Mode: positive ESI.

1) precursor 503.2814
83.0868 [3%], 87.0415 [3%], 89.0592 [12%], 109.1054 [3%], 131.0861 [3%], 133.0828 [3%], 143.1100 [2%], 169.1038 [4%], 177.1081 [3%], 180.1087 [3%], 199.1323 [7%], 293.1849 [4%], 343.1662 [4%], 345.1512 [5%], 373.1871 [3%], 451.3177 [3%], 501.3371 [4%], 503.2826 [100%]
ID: Ion formula probably C23H44NaO10+. This ion alone may not settle the call. RT 243 s.

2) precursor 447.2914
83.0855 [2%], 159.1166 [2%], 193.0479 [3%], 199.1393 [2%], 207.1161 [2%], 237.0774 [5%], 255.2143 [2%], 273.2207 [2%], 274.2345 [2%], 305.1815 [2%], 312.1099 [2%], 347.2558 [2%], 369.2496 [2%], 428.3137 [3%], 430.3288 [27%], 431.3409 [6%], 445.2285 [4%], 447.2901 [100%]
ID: Ion formula probably C21H44NaO8+. This ion alone may not settle the call. RT 244 s.

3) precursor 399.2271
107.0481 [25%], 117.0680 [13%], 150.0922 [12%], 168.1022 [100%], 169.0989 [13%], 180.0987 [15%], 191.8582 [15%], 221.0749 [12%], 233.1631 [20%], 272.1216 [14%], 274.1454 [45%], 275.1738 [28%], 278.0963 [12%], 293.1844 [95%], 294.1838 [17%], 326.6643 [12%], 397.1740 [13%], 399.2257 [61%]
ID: Assigned ions: 293.1844 C16H25N2O3+, 275.1738 C16H23N2O2+, 168.1022 C9H14NO2+, 107.0481 C7H7O+. Ion formula probably C23H31N2O4+. Confidence 0.57. RT 245 s.

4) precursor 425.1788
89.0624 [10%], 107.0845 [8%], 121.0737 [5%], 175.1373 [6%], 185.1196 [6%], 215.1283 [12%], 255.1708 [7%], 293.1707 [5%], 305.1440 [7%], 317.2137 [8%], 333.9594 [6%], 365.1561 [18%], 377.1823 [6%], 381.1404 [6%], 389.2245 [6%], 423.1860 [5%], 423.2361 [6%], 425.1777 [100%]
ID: Precursor loses C2H4O2 to 365.1561. By mass alone: 107.0845 C8H11+. RT 247 s.

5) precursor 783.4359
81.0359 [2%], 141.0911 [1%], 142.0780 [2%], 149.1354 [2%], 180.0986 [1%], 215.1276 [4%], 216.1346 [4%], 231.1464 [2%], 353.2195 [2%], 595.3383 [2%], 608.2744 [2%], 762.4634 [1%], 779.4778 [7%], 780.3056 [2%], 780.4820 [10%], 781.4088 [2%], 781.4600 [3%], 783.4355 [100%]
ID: Ion formula probably C35H68NaO17+. This ion alone may not settle the call. RT 242 s.

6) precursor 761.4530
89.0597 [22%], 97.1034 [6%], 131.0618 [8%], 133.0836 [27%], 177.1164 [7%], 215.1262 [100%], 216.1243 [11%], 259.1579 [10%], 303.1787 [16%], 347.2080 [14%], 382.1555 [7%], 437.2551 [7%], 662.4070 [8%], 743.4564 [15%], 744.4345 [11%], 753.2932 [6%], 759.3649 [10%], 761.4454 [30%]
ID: Likely formula C35H68O17 ([M+H]+, ion C35H69O17+). This scan alone may not settle the call. Confidence 0.87. RT 242 s.
Candidates for C35H68O17 [M+H]+, with the chance of each: 0.15 O=C(O)CCCCCCCC(=O)OCCOCCOCCOCCOCCOCCOCCOCCOCCOCCOCCOCCOCCO (in silico); 0.85 other

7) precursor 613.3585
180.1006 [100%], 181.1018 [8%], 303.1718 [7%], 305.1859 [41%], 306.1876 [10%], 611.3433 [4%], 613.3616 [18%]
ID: Ion formula probably C33H49N4O7+. Likely class: Tetrapyrroles and derivatives. Confidence 0.70. RT 245 s.

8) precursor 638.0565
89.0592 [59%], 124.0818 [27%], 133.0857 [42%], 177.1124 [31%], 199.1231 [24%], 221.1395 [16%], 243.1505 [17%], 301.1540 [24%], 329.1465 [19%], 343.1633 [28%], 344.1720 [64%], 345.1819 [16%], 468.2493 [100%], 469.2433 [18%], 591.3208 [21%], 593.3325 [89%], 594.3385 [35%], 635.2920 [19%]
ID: By mass alone: 133.0857 C6H13O3+, 89.0592 C4H9O2+. RT 240 s.

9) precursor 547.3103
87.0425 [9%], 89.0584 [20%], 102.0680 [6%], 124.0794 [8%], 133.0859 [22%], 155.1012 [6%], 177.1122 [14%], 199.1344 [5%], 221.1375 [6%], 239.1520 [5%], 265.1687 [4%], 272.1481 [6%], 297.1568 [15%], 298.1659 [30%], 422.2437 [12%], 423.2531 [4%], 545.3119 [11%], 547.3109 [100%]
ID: Ion formula probably C27H47O11+. This scan alone may not settle the call. RT 245 s.

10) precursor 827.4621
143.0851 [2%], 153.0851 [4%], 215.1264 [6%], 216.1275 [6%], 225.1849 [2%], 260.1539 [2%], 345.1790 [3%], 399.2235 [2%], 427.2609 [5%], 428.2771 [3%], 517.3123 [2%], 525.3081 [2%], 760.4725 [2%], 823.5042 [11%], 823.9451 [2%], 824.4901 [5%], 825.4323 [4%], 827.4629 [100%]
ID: Ion formula probably C37H72NaO18+. This ion alone may not settle the call. RT 244 s.

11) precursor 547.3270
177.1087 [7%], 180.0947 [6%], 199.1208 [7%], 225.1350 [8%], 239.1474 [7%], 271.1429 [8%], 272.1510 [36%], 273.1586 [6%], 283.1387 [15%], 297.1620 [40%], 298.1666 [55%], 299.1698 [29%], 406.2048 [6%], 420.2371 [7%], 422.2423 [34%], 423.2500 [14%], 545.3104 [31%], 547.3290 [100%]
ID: Ion formula probably C32H43N4O4+. This scan alone may not settle the call. Confidence 0.73. RT 238 s.

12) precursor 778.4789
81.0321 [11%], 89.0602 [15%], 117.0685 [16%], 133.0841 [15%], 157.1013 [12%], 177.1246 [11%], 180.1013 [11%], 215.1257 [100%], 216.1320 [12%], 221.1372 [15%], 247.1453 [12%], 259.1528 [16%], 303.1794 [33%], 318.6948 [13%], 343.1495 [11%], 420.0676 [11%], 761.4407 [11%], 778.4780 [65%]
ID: Likely formula C35H68O17 ([M+NH4]+, ion C35H72NO17+). This scan alone may not settle the call. Confidence 0.90. RT 243 s.
Candidates for C35H68O17 [M+NH4]+, with the chance of each: 0.16 O=C(O)CCCCCCCC(=O)OCCOCCOCCOCCOCCOCCOCCOCCOCCOCCOCCOCCOCCO (in silico); 0.84 other

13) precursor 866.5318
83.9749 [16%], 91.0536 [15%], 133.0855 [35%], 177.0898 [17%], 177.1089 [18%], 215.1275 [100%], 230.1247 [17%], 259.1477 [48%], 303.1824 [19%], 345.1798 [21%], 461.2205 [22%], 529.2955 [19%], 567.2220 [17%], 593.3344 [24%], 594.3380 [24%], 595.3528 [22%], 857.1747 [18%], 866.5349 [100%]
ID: By mass alone: 91.0536 C7H7+. RT 246 s.

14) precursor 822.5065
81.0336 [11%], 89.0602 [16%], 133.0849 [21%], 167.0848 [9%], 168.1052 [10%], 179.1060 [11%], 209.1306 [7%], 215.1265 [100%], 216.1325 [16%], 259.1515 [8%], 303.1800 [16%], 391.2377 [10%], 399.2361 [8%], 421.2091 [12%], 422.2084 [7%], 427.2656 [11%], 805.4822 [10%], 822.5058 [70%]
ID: Likely formula C37H72O18 ([M+NH4]+, ion C37H76NO18+). This scan alone may not settle the call. Confidence 0.80. RT 244 s.
Candidates for C37H72O18 [M+NH4]+, with the chance of each: 0.14 O=C(O)CCCCCCCC(=O)OCCOCCOCCOCCOCCOCCOCCOCCOCCOCCOCCOCCOCCOCCO (in silico); 0.86 other

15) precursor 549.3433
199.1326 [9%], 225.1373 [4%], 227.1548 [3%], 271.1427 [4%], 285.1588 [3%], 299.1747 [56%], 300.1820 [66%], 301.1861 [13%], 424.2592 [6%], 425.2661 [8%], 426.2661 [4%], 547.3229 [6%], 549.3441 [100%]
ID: Likely formula C32H44N4O4 ([M+H]+, ion C32H45N4O4+). Likely class: Tetrapyrroles and derivatives. This scan alone may not settle the call. Confidence 0.86. RT 249 s.

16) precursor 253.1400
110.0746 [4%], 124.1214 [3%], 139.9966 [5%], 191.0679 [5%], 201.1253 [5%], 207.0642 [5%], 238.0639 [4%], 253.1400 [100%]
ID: Ion formula probably C12H22NaO4+. RT 251 s.

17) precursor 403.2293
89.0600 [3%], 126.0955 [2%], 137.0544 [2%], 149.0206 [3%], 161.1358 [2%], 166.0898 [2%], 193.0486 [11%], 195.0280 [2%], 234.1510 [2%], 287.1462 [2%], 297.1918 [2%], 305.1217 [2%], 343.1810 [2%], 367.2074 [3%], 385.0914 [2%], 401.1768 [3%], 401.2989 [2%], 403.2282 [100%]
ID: Ion formula probably C24H35O3S+. This scan alone may not settle the call. RT 250 s.

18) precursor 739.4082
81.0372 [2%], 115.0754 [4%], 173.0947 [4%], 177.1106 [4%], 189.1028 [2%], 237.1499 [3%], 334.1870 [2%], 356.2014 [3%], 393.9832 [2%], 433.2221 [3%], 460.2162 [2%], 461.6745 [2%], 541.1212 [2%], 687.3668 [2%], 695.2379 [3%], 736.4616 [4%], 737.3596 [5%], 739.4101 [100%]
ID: Composition C33H64NaO16+; not identified further. This ion alone may not settle the call. RT 242 s.

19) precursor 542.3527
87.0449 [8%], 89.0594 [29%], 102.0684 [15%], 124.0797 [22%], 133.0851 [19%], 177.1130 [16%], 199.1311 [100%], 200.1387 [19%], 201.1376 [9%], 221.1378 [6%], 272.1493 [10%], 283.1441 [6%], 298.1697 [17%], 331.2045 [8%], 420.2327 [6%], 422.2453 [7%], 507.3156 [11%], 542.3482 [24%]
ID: Ion formula probably C25H52NO11+. This scan alone may not settle the call. Confidence 0.79. RT 246 s.

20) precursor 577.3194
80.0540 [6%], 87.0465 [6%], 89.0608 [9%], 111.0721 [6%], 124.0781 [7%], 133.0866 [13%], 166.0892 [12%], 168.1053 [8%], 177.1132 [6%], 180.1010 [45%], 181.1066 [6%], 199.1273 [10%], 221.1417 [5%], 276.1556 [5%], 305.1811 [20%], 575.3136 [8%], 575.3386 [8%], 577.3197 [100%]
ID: Ion formula probably C28H49O12+. This scan alone may not settle the call. RT 246 s.

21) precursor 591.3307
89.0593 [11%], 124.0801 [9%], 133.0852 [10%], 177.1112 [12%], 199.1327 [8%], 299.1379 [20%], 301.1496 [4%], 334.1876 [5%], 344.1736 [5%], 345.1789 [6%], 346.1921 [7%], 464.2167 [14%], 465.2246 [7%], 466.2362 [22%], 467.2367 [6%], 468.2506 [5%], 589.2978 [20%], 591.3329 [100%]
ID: By mass alone: 89.0593 C4H9O2+. RT 248 s.

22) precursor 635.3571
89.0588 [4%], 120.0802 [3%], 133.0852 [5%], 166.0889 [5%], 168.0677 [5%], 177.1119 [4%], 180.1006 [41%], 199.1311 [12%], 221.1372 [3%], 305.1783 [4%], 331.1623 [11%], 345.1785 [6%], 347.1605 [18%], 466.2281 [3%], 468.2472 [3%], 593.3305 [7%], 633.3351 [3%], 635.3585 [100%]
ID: Ion formula probably C29H56NaO13+. This ion alone may not settle the call. RT 250 s.

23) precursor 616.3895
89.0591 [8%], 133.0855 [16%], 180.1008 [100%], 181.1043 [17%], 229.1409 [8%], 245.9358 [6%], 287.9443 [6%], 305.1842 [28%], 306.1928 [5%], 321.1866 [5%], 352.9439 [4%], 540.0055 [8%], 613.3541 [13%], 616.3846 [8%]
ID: Ion formula probably C28H58NO13+. This scan alone may not settle the call. Confidence 0.87. RT 248 s.

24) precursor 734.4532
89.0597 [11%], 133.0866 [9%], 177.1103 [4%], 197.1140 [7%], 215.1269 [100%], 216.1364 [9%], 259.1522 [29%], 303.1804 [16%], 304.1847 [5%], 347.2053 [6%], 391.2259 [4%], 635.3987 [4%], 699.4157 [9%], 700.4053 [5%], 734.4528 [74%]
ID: Peaks explained: 699.4157 C33H63O15+, 303.1804 C15H27O6+, 259.1522 C13H23O5+, 216.1364 C14H18NO+, 215.1269 C11H19O4+, 89.0597 C4H9O2+. Likely formula C33H64O16 ([M+NH4]+, ion C33H68NO16+). Confidence 0.82. RT 241 s.

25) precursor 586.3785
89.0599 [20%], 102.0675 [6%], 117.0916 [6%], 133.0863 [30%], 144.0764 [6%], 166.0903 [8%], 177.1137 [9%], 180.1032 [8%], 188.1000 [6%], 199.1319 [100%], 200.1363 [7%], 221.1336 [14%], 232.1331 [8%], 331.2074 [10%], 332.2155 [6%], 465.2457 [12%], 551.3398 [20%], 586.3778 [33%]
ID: Likely formula C27H52O12 ([M+NH4]+, ion C27H56NO12+). This scan alone may not settle the call. Confidence 0.75. RT 247 s.

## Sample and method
Organism: Homo sapiens
Mass spectrometer: maXis
Study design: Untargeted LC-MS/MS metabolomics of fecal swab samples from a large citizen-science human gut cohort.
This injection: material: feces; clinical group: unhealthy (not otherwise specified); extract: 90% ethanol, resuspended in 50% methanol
Project: AmericanGut3K dataset
Accession: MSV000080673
